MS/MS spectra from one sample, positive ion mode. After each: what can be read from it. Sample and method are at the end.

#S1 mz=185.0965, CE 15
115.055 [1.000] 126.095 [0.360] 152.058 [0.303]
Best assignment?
Best ion formula, uncertain: C13H13O+. (p = 0.59). Elutes at 115 s.
Possible structures for C13H12O [M+H]+ (probability): 1-Methyl-4-phenoxybenzene, Cc1ccc(Oc2ccccc2)cc1 (0.07); 1-naphthalen-2-ylpropan-1-one, CCC(=O)c1ccc2ccccc2c1 (0.03); none of these (0.90)
Fragment ions: 115.055 = C9H7+

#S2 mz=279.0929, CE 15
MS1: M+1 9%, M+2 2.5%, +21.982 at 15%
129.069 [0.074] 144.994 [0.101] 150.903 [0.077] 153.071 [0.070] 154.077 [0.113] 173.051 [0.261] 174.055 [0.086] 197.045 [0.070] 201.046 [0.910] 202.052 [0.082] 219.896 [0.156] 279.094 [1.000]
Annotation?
Tentatively Triphenylphosphine oxide, O=P(c1ccccc1)(c1ccccc1)c1ccccc1 (C18H15OP, [M+H]+). Likely class: Benzene and substituted derivatives. (p = 0.64). Elutes at 336 s.
Possible structures for C18H15OP [M+H]+ (probability): Triphenylphosphine oxide, O=P(c1ccccc1)(c1ccccc1)c1ccccc1 (0.64); none of these (0.36)
Fragment ions: 279.094 = C18H16OP+ precursor; 201.046 = C12H10OP+

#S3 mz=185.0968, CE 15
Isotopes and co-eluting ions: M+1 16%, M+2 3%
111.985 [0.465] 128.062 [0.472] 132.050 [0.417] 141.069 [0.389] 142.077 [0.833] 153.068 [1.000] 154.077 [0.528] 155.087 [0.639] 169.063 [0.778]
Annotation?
Best ion formula, uncertain: C13H13O+. (p = 0.84). Elutes at 7 s.
Possible structures for C13H12O [M+H]+ (probability): 1-methoxy-2-phenylbenzene, COc1ccccc1-c1ccccc1 (0.17); none of these (0.83)
Fragment ions: 155.087 = C12H11+; 141.069 = C11H9+

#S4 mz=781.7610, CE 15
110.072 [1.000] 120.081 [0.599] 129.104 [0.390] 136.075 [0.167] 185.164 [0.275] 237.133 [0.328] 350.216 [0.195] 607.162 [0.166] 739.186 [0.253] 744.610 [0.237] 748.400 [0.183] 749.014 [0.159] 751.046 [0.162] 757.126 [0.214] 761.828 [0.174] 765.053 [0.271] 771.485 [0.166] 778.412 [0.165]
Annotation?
Small ions: 120.081 C8H10N+. No confident formula. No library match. The spectrum may be mixed. Elutes at 415 s.

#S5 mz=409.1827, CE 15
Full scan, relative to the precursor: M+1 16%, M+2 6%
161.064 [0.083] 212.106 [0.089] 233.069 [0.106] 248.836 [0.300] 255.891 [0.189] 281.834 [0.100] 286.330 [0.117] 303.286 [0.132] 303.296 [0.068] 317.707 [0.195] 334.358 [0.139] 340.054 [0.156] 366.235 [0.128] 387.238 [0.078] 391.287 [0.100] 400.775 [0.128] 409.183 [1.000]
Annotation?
Composition C19H30NaO8+; not identified further. A better scan would help confirm this. Some main peaks are unassigned, so the spectrum may be mixed. Elutes at 248 s.

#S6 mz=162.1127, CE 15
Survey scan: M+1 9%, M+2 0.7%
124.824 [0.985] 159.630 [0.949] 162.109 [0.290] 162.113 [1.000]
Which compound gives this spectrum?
Composition C7H16NO3+; not identified further. A better scan would help confirm this. Some main peaks are unassigned, so the spectrum may be mixed. Elutes at 39 s.

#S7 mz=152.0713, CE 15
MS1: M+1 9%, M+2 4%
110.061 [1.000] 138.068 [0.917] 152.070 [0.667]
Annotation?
Best ion formula, uncertain: C8H10NO2+. This ion alone may not settle the call. (p = 0.82). Elutes at 77 s.
Fragment ions: 152.070 = C8H10NO2+ precursor; 110.061 = C6H8NO+

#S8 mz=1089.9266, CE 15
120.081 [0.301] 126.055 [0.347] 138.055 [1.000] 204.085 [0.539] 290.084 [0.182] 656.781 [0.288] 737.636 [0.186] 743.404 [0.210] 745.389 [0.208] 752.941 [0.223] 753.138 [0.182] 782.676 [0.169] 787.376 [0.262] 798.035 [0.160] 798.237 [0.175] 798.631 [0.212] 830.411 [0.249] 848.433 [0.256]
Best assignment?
Small ions: 120.081 C8H10N+. No confident formula. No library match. The spectrum may be mixed. Elutes at 431 s.

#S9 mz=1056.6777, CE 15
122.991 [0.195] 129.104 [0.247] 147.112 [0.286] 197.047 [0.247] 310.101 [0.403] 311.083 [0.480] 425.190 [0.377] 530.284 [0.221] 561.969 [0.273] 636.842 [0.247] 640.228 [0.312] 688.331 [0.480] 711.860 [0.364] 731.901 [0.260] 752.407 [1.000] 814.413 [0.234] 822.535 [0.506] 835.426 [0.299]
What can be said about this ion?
Small ions: 147.112 C6H15N2O2+, 129.104 C6H13N2O+. No confident formula. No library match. The spectrum may be mixed. Elutes at 505 s.

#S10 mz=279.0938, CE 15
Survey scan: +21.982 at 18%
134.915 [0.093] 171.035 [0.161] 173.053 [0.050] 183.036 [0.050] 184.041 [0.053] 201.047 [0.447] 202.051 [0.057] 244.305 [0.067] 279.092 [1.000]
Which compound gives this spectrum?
Tentatively Triphenylphosphine oxide, O=P(c1ccccc1)(c1ccccc1)c1ccccc1 or a related isomer (C18H15OP, [M+H]+). (p = 0.54). Elutes at 241 s.
Possible structures for C18H15OP [M+H]+ (probability): Triphenylphosphine oxide, O=P(c1ccccc1)(c1ccccc1)c1ccccc1 (0.36); none of these (0.64)
Fragment ions: 279.092 = C18H16OP+ precursor; 201.047 = C12H10OP+

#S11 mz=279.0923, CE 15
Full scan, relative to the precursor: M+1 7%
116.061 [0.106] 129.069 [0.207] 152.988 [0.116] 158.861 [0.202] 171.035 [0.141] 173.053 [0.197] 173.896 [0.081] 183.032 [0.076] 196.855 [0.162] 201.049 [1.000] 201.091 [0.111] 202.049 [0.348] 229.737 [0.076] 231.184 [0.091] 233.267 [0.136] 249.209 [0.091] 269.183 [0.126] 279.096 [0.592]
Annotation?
Composition C18H16OP+; not identified further. Some main peaks are unassigned, so the spectrum may be mixed. Elutes at 127 s.

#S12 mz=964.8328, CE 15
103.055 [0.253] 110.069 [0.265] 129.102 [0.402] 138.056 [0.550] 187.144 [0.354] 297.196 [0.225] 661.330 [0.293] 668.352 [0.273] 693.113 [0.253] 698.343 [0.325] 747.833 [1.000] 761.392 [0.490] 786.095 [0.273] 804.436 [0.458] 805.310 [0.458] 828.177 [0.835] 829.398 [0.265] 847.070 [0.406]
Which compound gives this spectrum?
Best ion formula, uncertain: C62H110NO6+. Some main peaks are unassigned, so the spectrum may be mixed. The spectrum may be mixed. Elutes at 461 s.

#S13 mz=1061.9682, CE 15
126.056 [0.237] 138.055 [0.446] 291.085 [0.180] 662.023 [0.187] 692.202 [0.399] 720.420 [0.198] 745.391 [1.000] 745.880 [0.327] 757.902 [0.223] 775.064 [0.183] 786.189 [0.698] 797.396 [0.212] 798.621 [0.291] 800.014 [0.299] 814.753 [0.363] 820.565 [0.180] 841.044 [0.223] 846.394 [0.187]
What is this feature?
Small ions: 126.056 C6H8NO2+. No confident formula. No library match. The spectrum may be mixed. Elutes at 452 s.

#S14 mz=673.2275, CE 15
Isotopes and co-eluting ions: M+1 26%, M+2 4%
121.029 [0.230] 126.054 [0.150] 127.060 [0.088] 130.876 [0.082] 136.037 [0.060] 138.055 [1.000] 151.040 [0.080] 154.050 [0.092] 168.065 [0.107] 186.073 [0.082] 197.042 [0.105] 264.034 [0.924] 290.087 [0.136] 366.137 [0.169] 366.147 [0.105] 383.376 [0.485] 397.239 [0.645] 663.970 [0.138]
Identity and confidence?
Best ion formula, uncertain: C25H41N2O19+. Likely class: Organooxygen compounds. (p = 0.74). Elutes at 428 s.
Fragment ions: 290.087 = C11H16NO8+; 264.034 = C8H10NO9+; 197.042 = C4H9N2O7+; 168.065 = C8H10NO3+; 154.050 = C7H8NO3+; 151.040 = C8H7O3+; 138.055 = C7H8NO2+; 126.054 = C6H8NO2+; 121.029 = C7H5O2+

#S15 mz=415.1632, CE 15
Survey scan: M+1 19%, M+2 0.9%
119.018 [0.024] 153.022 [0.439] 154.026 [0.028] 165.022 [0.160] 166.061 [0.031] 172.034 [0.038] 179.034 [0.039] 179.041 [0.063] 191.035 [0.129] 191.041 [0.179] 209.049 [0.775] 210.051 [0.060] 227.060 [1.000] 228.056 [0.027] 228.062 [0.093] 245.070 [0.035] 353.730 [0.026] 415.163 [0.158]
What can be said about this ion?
Likely metal adduct ion. (p = 0.53). Elutes at 341 s.

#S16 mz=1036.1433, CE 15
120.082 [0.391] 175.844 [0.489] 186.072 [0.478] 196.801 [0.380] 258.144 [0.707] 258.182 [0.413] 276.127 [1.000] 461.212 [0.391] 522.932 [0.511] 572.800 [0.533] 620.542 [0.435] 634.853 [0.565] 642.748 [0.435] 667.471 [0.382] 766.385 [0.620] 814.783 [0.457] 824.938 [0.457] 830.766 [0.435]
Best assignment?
Small ions: 120.082 C8H10N+. No confident formula. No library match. The spectrum may be mixed. Elutes at 495 s.

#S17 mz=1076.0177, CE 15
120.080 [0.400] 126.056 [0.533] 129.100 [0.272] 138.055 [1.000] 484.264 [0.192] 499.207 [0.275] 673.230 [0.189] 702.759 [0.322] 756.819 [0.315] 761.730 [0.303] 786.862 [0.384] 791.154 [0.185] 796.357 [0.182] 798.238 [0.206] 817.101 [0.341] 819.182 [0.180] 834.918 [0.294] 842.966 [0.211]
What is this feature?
No confident formula. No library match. The spectrum may be mixed. Elutes at 430 s.

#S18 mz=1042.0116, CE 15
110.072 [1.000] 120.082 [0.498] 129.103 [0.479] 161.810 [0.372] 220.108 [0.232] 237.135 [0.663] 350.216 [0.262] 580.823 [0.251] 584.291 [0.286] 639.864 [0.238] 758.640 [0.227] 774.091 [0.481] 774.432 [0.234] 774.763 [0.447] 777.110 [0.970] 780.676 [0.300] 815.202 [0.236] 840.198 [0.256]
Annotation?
Small ions: 129.103 C6H13N2O+, 120.082 C8H10N+. No confident formula. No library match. The spectrum may be mixed. Elutes at 409 s.

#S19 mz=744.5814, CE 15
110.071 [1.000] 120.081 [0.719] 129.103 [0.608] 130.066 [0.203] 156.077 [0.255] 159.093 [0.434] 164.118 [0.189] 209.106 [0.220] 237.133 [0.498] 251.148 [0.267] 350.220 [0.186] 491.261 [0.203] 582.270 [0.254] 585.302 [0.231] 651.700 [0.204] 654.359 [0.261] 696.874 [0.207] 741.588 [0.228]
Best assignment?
Small ions: 130.066 C9H8N+, 120.081 C8H10N+. No confident formula. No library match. The spectrum may be mixed. Elutes at 408 s.

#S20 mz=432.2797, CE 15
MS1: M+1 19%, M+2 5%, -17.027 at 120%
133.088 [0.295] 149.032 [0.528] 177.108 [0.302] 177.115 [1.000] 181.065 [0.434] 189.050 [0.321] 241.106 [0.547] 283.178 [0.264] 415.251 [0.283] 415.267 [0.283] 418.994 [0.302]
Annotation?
Best ion formula, uncertain: C18H42NO10+. The call may need more than this one scan. (p = 0.84). Elutes at 293 s.
Fragment ions: 415.251 = C18H39O10+; 181.065 = C13H9O+

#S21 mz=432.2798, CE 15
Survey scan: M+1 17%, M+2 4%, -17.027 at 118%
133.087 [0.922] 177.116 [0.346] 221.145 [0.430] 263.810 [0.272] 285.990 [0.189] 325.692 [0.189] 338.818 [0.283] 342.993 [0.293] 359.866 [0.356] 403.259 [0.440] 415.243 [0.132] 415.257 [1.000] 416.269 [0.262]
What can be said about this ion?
Best ion formula, uncertain: C18H42NO10+. The call may need more than this one scan. Some main peaks are unassigned, so the spectrum may be mixed. Elutes at 269 s.

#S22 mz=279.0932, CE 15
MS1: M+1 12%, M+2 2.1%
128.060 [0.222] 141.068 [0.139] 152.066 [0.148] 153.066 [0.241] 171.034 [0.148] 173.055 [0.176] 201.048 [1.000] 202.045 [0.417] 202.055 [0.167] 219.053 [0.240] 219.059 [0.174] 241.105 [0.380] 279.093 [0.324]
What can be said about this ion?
Tentatively Triphenylphosphine oxide, O=P(c1ccccc1)(c1ccccc1)c1ccccc1 (C18H15OP, [M+H]+). Some main peaks are unassigned, so the spectrum may be mixed. Elutes at 308 s.

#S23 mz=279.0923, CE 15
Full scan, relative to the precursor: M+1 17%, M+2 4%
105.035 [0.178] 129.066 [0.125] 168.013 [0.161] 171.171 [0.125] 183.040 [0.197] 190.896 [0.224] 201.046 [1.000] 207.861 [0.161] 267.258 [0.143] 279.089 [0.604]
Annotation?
Tentatively Triphenylphosphine oxide, O=P(c1ccccc1)(c1ccccc1)c1ccccc1 (C18H15OP, [M+H]+). Likely class: Benzene and substituted derivatives. (p = 0.64). Elutes at 57 s.
Possible structures for C18H15OP [M+H]+ (probability): Triphenylphosphine oxide, O=P(c1ccccc1)(c1ccccc1)c1ccccc1 (0.64); none of these (0.36)
Fragment ions: 201.046 = C12H10OP+

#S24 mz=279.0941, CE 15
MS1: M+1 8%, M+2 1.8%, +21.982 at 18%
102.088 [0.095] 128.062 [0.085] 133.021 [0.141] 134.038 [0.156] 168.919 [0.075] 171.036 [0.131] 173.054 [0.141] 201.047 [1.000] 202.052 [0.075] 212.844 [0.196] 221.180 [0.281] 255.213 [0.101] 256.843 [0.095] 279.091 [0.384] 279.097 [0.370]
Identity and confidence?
Likely Triphenylphosphine oxide, O=P(c1ccccc1)(c1ccccc1)c1ccccc1 (C18H15OP, [M+H]+). Likely class: Benzene and substituted derivatives. (p = 0.79). Elutes at 154 s.
Possible structures for C18H15OP [M+H]+ (probability): Triphenylphosphine oxide, O=P(c1ccccc1)(c1ccccc1)c1ccccc1 (0.79); none of these (0.21)
Fragment ions: 279.091 = C18H16OP+ precursor; 201.047 = C12H10OP+ (piece *P(=O)(c1ccccc1)c1ccccc1)

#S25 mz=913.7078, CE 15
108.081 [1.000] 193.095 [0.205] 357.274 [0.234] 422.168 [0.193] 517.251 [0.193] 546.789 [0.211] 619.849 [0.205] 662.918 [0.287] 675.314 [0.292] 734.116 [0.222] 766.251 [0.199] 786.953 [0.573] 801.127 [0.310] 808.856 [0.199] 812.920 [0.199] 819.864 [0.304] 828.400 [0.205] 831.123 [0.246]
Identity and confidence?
No confident formula. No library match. The spectrum may be mixed. Elutes at 386 s.

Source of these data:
Instrument: Waters SYNAPT G2-S
